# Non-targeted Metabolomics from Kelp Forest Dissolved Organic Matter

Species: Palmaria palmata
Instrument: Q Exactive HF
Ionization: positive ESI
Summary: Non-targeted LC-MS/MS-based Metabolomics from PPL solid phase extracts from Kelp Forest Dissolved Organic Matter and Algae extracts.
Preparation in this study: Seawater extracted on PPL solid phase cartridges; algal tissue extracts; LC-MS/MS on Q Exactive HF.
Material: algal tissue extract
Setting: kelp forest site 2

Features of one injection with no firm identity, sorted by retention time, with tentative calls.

add_spectrum(title=1, precursor_mz=1256.9033, charge="1+", rt_sec=701, Mz=[87.045, 89.060, 97.102, 111.117, 113.060, 115.076, 117.091, 130.086, 131.071, 133.086, 177.112], int=[26, 100, 6, 3, 4, 2, 11, 2, 4, 44, 10], ion=["C4H7O2+", "C4H9O2+", "C7H13+", "", "C6H9O2+", "", "C6H13O2+", "", "C6H11O3+", "C6H13O3+", "C8H17O4+"])
Likely formula C62H126O23 ([M+NH4]+, ion C62H130NO23+).
Structure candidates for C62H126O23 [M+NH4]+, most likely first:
  CCCCCCCCCCCCCCCCCCOCCOCCOCCOCCOCCOCCOCCOCCOCCOCCOCCOCCOCCOCCOCCOCCOCCOCCOCCOCCOCCOCCO, p=0.41
  not listed, p=0.59

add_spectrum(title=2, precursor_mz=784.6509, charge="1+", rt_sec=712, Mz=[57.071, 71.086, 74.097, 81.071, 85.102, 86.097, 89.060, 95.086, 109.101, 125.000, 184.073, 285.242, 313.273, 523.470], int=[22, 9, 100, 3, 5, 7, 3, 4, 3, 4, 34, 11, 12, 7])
Low-mass fragments fit 86.097 C5H12N+, 85.102 C6H13+, 74.097 C4H12N+, 71.086 C5H11+.

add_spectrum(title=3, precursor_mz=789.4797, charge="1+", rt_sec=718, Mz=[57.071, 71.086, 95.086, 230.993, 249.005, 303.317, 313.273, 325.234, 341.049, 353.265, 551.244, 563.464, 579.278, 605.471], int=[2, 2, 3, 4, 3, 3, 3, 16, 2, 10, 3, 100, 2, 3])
Tentatively the lipid SQDG 30:0 (C39H74O12S, [M+Na]+).

add_spectrum(title=4, precursor_mz=568.5665, charge="1+", rt_sec=749, Mz=[57.071, 60.045, 67.055, 69.071, 74.097, 81.070, 83.086, 95.086, 109.101, 216.758, 228.232, 322.347, 340.357, 550.557], int=[19, 42, 19, 13, 14, 22, 12, 25, 14, 27, 69, 62, 69, 100], ion=["C4H9+", "C2H6NO+", "C5H7+", "C5H9+", "C4H12N+", "C6H9+", "C6H11+", "C7H11+", "C8H13+", "", "C14H30NO+", "C22H44N+", "", "C36H72NO2+"])
Tentatively the lipid Cer 36:0;O2 (C36H73NO3, [M+H]+).

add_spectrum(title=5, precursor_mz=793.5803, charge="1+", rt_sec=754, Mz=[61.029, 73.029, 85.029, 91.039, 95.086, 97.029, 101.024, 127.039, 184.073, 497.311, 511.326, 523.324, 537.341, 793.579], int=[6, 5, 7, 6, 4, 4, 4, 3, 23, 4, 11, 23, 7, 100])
Low-mass fragments fit 101.024 C4H5O3+, 97.029 C5H5O2+, 95.086 C7H11+, 91.039 C3H7O3+, 85.029 C4H5O2+, 73.029 C3H5O2+, 61.029 C2H5O2+.

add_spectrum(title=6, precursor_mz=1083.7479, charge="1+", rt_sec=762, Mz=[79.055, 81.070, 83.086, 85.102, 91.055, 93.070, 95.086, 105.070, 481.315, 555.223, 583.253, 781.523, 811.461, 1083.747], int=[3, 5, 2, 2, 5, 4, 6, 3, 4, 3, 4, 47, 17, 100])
Low-mass fragments fit 105.070 C8H9+, 95.086 C7H11+, 93.070 C7H9+, 91.055 C7H7+, 85.102 C6H13+, 83.086 C6H11+, 81.070 C6H9+.

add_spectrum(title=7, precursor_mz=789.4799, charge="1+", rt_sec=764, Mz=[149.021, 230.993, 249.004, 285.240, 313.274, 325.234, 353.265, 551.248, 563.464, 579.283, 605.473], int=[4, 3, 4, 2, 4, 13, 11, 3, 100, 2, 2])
Tentatively the lipid SQDG 30:0 (C39H74O12S, [M+Na]+).

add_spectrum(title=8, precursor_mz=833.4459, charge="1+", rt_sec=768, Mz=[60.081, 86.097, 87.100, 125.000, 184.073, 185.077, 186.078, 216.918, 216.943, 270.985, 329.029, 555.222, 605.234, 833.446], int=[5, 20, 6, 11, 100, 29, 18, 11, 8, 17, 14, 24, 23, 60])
Low-mass fragments fit 86.097 C5H12N+, 60.081 C3H10N+.

add_spectrum(title=9, precursor_mz=752.5220, charge="1+", rt_sec=768, Mz=[60.082, 69.071, 71.074, 74.097, 81.071, 86.097, 108.040, 125.000, 146.982, 184.073, 516.930, 569.452, 644.163, 752.517], int=[3, 3, 3, 4, 2, 24, 2, 9, 15, 100, 3, 8, 2, 3], ion=["", "", "", "C4H12N+", "", "C5H12N+", "", "C2H6O4P+", "", "C5H15NO4P+", "", "", "", "C42H75NO8P+ precursor"])
Best ion formula, uncertain: C42H75NO8P+.

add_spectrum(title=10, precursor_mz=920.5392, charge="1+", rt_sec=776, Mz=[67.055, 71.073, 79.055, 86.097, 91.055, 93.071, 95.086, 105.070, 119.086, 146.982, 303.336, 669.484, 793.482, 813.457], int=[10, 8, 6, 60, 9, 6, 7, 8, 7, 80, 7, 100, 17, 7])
Low-mass fragments fit 119.086 C9H11+, 105.070 C8H9+, 95.086 C7H11+, 93.071 C7H9+, 91.055 C7H7+, 86.097 C5H12N+, 79.055 C6H7+, 67.055 C5H7+. Often a marker: 86.097 (leucine or isoleucine immonium); isomers are possible.

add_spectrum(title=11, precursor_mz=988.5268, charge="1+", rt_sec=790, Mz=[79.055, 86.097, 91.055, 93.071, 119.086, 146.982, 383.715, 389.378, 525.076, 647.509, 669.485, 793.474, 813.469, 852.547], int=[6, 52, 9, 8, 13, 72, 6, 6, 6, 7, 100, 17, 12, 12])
Low-mass fragments fit 119.086 C9H11+, 91.055 C7H7+, 86.097 C5H12N+, 79.055 C6H7+. Often a marker: 86.097 (leucine or isoleucine immonium); isomers are possible.

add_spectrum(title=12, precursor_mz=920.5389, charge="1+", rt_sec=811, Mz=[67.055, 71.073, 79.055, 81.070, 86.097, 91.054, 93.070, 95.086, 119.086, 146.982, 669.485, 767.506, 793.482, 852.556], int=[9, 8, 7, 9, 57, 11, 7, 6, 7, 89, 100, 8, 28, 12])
Low-mass fragments fit 119.086 C9H11+, 95.086 C7H11+, 93.070 C7H9+, 91.054 C7H7+, 86.097 C5H12N+, 81.070 C6H9+, 79.055 C6H7+, 67.055 C5H7+. Often a marker: 86.097 (leucine or isoleucine immonium); isomers are possible.

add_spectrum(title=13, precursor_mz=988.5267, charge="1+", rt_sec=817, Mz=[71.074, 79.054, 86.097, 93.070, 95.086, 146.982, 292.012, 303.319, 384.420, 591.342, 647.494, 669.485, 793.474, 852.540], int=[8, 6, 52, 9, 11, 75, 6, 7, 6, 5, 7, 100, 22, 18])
Low-mass fragments fit 95.086 C7H11+, 93.070 C7H9+, 86.097 C5H12N+, 79.054 C6H7+. Often a marker: 86.097 (leucine or isoleucine immonium); isomers are possible.

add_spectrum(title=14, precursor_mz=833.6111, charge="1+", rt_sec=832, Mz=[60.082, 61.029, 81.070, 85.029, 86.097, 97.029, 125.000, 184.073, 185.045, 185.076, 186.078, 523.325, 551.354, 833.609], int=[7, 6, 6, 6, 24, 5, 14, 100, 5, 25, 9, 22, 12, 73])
Low-mass fragments fit 86.097 C5H12N+, 85.029 C4H5O2+, 81.070 C6H9+, 61.029 C2H5O2+.

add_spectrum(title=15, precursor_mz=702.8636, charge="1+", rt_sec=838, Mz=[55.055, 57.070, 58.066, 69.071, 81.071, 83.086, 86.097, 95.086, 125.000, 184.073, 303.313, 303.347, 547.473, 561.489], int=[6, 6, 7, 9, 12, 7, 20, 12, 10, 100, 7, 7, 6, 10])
Low-mass fragments fit 95.086 C7H11+, 86.097 C5H12N+, 69.071 C5H9+, 57.070 C4H9+.

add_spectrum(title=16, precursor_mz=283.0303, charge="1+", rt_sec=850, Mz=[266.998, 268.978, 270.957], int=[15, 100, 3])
Likely inorganic or metal-containing ion.

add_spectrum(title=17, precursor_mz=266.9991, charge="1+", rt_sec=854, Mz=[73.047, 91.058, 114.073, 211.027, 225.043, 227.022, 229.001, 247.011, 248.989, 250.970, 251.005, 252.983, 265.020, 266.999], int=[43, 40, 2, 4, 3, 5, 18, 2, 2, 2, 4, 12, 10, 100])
Likely metal adduct ion.

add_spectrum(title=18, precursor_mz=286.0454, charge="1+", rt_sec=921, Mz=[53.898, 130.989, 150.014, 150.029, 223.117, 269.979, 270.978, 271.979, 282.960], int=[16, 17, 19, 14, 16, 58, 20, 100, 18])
Likely inorganic or metal-containing ion. This scan alone may not settle the call.
